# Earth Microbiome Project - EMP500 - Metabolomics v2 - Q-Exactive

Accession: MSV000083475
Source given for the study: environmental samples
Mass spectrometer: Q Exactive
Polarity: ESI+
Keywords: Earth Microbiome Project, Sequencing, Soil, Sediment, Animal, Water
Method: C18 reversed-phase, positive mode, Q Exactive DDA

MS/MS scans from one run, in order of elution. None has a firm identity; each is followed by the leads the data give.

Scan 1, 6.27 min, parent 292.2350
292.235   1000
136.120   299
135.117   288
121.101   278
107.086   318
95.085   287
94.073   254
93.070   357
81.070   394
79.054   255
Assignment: Ion formula C19H31O2+; adduct and structure open. The selected precursor is its M+1 isotope peak. Confidence 0.98.

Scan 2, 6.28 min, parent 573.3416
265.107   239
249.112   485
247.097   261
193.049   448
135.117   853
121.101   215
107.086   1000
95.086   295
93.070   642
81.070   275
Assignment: Tentatively the lipid LPI O-17:0 (C26H53O11P, [M+H]+). A better scan would help confirm this. Confidence 0.65.
Peak formulas, by exact mass: 81.070 C6H9+ | 93.070 C7H9+ | 95.086 C7H11+ | 107.086 C8H11+ | 193.049 C10H9O4+ | 247.097 C14H15O4+ | 249.112 C14H17O4+ | 265.107 C14H17O5+

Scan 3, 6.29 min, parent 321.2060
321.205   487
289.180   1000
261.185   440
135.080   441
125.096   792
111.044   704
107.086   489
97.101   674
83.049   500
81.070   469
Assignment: Tentatively the lipid FA 18:5;O2 methyl ester (C19H28O4, [M+H]+). Confidence 0.66.
Peak formulas, by exact mass: 81.070 C6H9+ | 83.049 C5H7O+ | 97.101 C7H13+ | 107.086 C8H11+ | 111.044 C6H7O2+ | 125.096 C8H13O+ | 135.080 C9H11O+ | 261.185 C17H25O2+ loss of C2H4O2 | 289.180 C18H25O3+ loss of CH4O | 321.205 C19H29O4+ (precursor)

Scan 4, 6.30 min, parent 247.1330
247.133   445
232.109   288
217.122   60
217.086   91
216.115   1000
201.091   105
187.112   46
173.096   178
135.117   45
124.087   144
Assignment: Ion C15H19O3+, likely [M+H]+ of C15H18O3; structure open. Confidence 0.72.
Peak formulas, by exact mass: 173.096 C12H13O+ loss of C3H6O2 | 187.112 C13H15O+ loss of C2H4O2 | 201.091 C13H13O2+ loss of C2H6O | 216.115 C14H16O2+• | 217.086 C13H13O3+ loss of C2H6 | 217.122 C14H17O2+ loss of CH2O | 232.109 C14H16O3+• | 247.133 C15H19O3+ (precursor)

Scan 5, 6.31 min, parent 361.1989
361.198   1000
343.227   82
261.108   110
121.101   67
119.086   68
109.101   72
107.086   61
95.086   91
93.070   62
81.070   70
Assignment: Ion formula probably C19H30NaO5+. Another ion of the same compound would help confirm this. Confidence 0.90.
Peak formulas, by exact mass: 81.070 C6H9+ | 93.070 C7H9+ | 95.086 C7H11+ | 107.086 C8H11+ | 109.101 C8H13+ | 119.086 C9H11+ | 361.198 C19H30NaO5+ (precursor)

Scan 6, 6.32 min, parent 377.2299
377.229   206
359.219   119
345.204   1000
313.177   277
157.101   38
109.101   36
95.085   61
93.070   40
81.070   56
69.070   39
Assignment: Ion C20H34NaO5+, likely [M+Na]+ of C20H34O5; structure open. Confidence 0.85.
Peak formulas, by exact mass: 81.070 C6H9+ | 93.070 C7H9+ | 95.085 C7H11+ | 345.204 C19H30NaO4+ loss of CH4O | 359.219 C20H32NaO4+ loss of H2O | 377.229 C20H34NaO5+ (precursor)

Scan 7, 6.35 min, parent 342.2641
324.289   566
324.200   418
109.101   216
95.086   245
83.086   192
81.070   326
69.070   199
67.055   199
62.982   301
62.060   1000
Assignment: Ion formula probably C19H36NO4+. Confidence 0.78.
Peak formulas, by exact mass: 62.060 C2H8NO+ | 67.055 C5H7+ | 69.070 C5H9+ | 81.070 C6H9+ | 83.086 C6H11+ | 95.086 C7H11+ | 109.101 C8H13+

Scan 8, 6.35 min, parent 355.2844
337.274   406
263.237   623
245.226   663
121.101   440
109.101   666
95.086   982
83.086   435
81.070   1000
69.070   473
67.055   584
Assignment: Ion C21H39O4+, likely [M+H]+ of C21H38O4; structure open. Confidence 0.97.
Peak formulas, by exact mass: 67.055 C5H7+ | 69.070 C5H9+ | 81.070 C6H9+ | 83.086 C6H11+ | 95.086 C7H11+ | 109.101 C8H13+ | 245.226 C18H29+ | 263.237 C18H31O+ loss of C3H8O3 | 337.274 C21H37O3+ loss of H2O

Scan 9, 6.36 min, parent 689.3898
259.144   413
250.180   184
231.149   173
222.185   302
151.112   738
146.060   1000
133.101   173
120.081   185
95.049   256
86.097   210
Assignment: By mass alone: 151.112 C10H15O+, 120.081 C8H10N+, 95.049 C6H7O+, 86.097 C5H12N+.

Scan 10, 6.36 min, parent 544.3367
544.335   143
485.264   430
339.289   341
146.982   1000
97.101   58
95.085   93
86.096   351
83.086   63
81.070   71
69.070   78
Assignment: Likely the lipid LPC 18:1 (C26H52NO7P, [M+Na]+). Confidence 0.90.
Peak formulas, by exact mass: 69.070 C5H9+ | 81.070 C6H9+ | 83.086 C6H11+ | 86.096 C5H12N+ | 95.085 C7H11+ | 97.101 C7H13+ | 146.982 C2H5NaO4P+ | 339.289 C21H39O3+ | 485.264 C23H43NaO7P+ loss of C3H9N | 544.335 C26H52NNaO7P+ (precursor)

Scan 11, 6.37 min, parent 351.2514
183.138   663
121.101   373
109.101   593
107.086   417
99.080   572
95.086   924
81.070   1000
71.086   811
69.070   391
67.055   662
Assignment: Ion formula probably C21H35O4+. Confidence 0.80.
Peak formulas, by exact mass: 67.055 C5H7+ | 69.070 C5H9+ | 71.086 C5H11+ | 81.070 C6H9+ | 95.086 C7H11+ | 99.080 C6H11O+ | 107.086 C8H11+ | 109.101 C8H13+ | 183.138 C11H19O2+

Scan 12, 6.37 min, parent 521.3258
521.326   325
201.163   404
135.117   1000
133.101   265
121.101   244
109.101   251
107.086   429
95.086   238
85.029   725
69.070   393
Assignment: Ion formula probably C31H46NaO5+. Another ion of the same compound would help confirm this. Confidence 0.55.
Peak formulas, by exact mass: 69.070 C5H9+ | 85.029 C4H5O2+ | 95.086 C7H11+ | 107.086 C8H11+ | 109.101 C8H13+ | 201.163 C15H21+ | 521.326 C31H46NaO5+ (precursor)

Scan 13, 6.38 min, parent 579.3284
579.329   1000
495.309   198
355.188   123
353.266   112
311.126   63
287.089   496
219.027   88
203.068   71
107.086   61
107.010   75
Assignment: Ranked ion formulas (unconfirmed): C33H48NaO7+ 0.38. By mass alone: 107.086 C8H11+.

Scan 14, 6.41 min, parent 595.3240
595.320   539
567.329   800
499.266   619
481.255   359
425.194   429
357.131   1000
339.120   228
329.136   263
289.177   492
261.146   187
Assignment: Ranked ion formulas (unconfirmed): C33H48NaO8+ 0.28. Mass differences fit CO to 567.329.

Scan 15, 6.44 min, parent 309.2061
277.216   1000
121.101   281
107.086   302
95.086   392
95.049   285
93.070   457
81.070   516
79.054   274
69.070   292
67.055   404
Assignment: Ion formula C18H29O4+; adduct and structure open. Confidence 1.00.
Peak formulas, by exact mass: 67.055 C5H7+ | 69.070 C5H9+ | 79.054 C6H7+ | 81.070 C6H9+ | 93.070 C7H9+ | 95.049 C6H7O+ | 95.086 C7H11+ | 107.086 C8H11+

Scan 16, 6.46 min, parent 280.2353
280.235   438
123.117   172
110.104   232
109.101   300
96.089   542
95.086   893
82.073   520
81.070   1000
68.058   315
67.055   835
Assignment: Ion formula C18H31O2+; adduct and structure open. The selected precursor is its M+1 isotope peak. Confidence 0.98.

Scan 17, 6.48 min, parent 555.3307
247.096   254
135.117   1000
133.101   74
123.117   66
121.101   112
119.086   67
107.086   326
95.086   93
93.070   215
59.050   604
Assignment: Ranked ion formulas (unconfirmed): C33H47O7+ 0.26. By mass alone: 123.117 C9H15+, 119.086 C9H11+, 107.086 C8H11+, 95.086 C7H11+, 93.070 C7H9+, 59.050 C3H7O+.

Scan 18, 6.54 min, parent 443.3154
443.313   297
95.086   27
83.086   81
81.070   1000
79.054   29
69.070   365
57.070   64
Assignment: Ion C28H43O4+, likely [M+H]+ of C28H42O4; structure open. Confidence 0.86.
Peak formulas, by exact mass: 57.070 C4H9+ | 69.070 C5H9+ | 81.070 C6H9+ | 83.086 C6H11+ | 443.313 C28H43O4+ (precursor)

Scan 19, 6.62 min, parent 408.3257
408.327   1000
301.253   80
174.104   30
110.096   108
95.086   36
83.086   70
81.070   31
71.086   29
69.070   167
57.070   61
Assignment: Ion formula probably C28H42NO+. Confidence 0.59.
Peak formulas, by exact mass: 57.070 C4H9+ | 69.070 C5H9+ | 71.086 C5H11+ | 81.070 C6H9+ | 83.086 C6H11+ | 95.086 C7H11+ | 110.096 C7H12N+ | 174.104 C12H14O+• | 301.253 C21H33O+ | 408.327 C28H42NO+ (precursor)

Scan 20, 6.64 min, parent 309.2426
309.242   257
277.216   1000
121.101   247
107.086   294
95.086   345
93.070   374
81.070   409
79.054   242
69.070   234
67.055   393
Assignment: Tentatively the lipid FA 18:3;O methyl ester (C19H32O3, [M+H]+). Confidence 0.64.
Peak formulas, by exact mass: 67.055 C5H7+ | 69.070 C5H9+ | 79.054 C6H7+ | 81.070 C6H9+ | 93.070 C7H9+ | 95.086 C7H11+ | 107.086 C8H11+ | 277.216 C18H29O2+ loss of CH4O | 309.242 C19H33O3+ (precursor)

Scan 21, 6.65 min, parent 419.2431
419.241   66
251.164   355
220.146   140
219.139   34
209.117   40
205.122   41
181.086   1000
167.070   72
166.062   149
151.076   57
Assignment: Tentatively COc1cc(CC(C)C(C)Cc2cc(OC)c(OC)c(OC)c2)cc(OC)c1OC or a related isomer (C24H34O6, [M+H]+). Confidence 0.52.
Candidates for C24H34O6 [M+H]+, with the chance of each: COc1cc(CC(C)C(C)Cc2cc(OC)c(OC)c(OC)c2)cc(OC)c1OC: 0.41 | not listed: 0.59
Peak formulas, by exact mass: 151.076 C9H11O2+ | 166.062 C9H10O3+• | 167.070 C9H11O3+ | 181.086 C10H13O3+ | 205.122 C13H17O2+ | 209.117 C12H17O3+ | 220.146 C14H20O2+• | 251.164 C15H23O3+ | 419.241 C24H35O6+ (precursor)

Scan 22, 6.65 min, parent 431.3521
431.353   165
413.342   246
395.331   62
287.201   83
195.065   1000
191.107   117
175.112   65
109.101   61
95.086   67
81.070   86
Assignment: Ion formula C28H47O3+; adduct and structure open. Much of the strong signal is not assigned to this ion.

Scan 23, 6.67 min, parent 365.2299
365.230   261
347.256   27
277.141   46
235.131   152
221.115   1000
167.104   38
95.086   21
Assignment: Ion formula probably C19H34NaO5+. Another ion of the same compound would help confirm this. Confidence 0.83.
Peak formulas, by exact mass: 221.115 C11H18NaO3+ | 235.131 C12H20NaO3+ | 277.141 C14H22NaO4+ loss of C5H12O | 365.230 C19H34NaO5+ (precursor)

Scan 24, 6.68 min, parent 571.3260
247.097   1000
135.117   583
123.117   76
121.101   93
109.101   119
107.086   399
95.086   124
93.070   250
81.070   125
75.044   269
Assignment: Ranked ion formulas (unconfirmed): C33H47O8+ 0.74. If C33H47O8+: peaks explained: 247.097 C14H15O4+, 123.117 C9H15+, 109.101 C8H13+, 107.086 C8H11+, 95.086 C7H11+, 93.070 C7H9+, 81.070 C6H9+, 75.044 C3H7O2+.

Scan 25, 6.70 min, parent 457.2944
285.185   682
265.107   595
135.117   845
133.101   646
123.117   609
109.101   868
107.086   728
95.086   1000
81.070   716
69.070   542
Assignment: Ion formula probably C28H41O5+. Confidence 0.61.
Peak formulas, by exact mass: 69.070 C5H9+ | 81.070 C6H9+ | 95.086 C7H11+ | 107.086 C8H11+ | 109.101 C8H13+ | 123.117 C9H15+ | 265.107 C14H17O5+ | 285.185 C19H25O2+

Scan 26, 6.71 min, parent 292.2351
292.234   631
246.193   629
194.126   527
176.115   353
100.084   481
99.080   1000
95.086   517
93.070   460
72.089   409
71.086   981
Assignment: Ion formula C19H31O2+; adduct and structure open. The selected precursor is its M+1 isotope peak. Confidence 0.93.

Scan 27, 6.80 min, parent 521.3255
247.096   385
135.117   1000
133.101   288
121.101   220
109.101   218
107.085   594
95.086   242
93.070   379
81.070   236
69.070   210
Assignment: Ion formula probably C31H46NaO5+. Another ion of the same compound would help confirm this. Confidence 0.76.
Peak formulas, by exact mass: 69.070 C5H9+ | 81.070 C6H9+ | 93.070 C7H9+ | 95.086 C7H11+ | 107.085 C8H11+ | 109.101 C8H13+ | 247.096 C14H15O4+

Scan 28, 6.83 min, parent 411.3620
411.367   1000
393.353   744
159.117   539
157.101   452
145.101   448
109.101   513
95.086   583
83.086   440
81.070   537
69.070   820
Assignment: By mass alone: 159.117 C12H15+, 157.101 C12H13+, 145.101 C11H13+, 109.101 C8H13+, 95.086 C7H11+, 83.086 C6H11+, 81.070 C6H9+, 69.070 C5H9+.

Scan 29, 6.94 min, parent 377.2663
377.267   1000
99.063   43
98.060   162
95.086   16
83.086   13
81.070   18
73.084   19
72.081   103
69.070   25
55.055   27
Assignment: Ion formula probably C21H38NaO4+. Another ion of the same compound would help confirm this.

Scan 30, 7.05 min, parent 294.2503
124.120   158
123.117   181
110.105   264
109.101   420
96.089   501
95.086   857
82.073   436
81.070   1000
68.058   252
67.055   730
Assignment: Tentatively the lipid FA 18:3 methyl ester (C19H32O2, [M+H]+). The selected precursor is its M+1 isotope peak. Confidence 0.64.

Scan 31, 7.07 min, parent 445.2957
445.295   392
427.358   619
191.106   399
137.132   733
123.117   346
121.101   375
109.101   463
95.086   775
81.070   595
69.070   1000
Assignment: Ion formula probably C27H41O5+. A better scan would help confirm this. Confidence 0.76.
Peak formulas, by exact mass: 69.070 C5H9+ | 81.070 C6H9+ | 95.086 C7H11+ | 109.101 C8H13+ | 123.117 C9H15+ | 137.132 C10H17+ | 191.106 C12H15O2+ | 445.295 C27H41O5+ (precursor)

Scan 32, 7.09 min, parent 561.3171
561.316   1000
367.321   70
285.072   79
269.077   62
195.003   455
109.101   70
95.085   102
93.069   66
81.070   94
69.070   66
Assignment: Ion C26H51NaO9P+, likely [M+Na]+ of C26H51O9P; structure open. A better scan would help confirm this. Confidence 0.86.
Peak formulas, by exact mass: 69.070 C5H9+ | 81.070 C6H9+ | 93.069 C7H9+ | 95.085 C7H11+ | 109.101 C8H13+ | 195.003 C3H9NaO6P+ | 285.072 C7H19NaO8P+ | 367.321 C23H43O3+ | 561.316 C26H51NaO9P+ (precursor)

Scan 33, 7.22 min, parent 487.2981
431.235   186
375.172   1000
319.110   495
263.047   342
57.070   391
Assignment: [M+H]+ of C29H43O4P; best candidate, uncertain: CC(C)(C)c1cc2c(c(C(C)(C)C)c1)OP(=O)(O)Oc1c(cc(C(C)(C)C)cc1C(C)(C)C)C2. Confidence 0.53.
Candidates for C29H43O4P [M+H]+, with the chance of each: CC(C)(C)c1cc2c(c(C(C)(C)C)c1)OP(=O)(O)Oc1c(cc(C(C)(C)C)cc1C(C)(C)C)C2: 0.53 | CC(C)(C)c1ccc2c(C(C)(C)C)c1Cc1c(C(C)(C)C)ccc(c1C(C)(C)C)OP(=O)(O)O2: 0.04 | COP1(=O)Oc2c(cc(C(C)(C)C)cc2C(C)(C)C)-c2cc(C(C)(C)C)cc(C(C)(C)C)c2O1: 0.04 | CC(C)(C)c1cc2c(c(C(C)(C)C)c1)Cc1c(cc(C(C)(C)C)cc1C(C)(C)C)OP(=O)(O)O2: 0.04 | not listed: 0.35
Peak formulas, by exact mass: 57.070 C4H9+ | 263.047 C13H12O4P+ | 319.110 C17H20O4P+ | 375.172 C21H28O4P+ | 431.235 C25H36O4P+ loss of C4H8

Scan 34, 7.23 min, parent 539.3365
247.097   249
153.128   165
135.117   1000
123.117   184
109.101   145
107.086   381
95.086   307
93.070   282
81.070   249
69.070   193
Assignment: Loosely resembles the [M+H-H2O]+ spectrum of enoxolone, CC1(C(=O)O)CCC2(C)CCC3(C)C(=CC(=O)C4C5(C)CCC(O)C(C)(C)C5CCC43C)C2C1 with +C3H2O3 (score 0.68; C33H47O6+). Ranked ion formulas (unconfirmed): C33H47O6+ 0.80. If C33H47O6+: peaks explained: 247.097 C14H15O4+, 153.128 C10H17O+, 123.117 C9H15+, 109.101 C8H13+, 107.086 C8H11+, 95.086 C7H11+, 93.070 C7H9+, 81.070 C6H9+, 69.070 C5H9+.
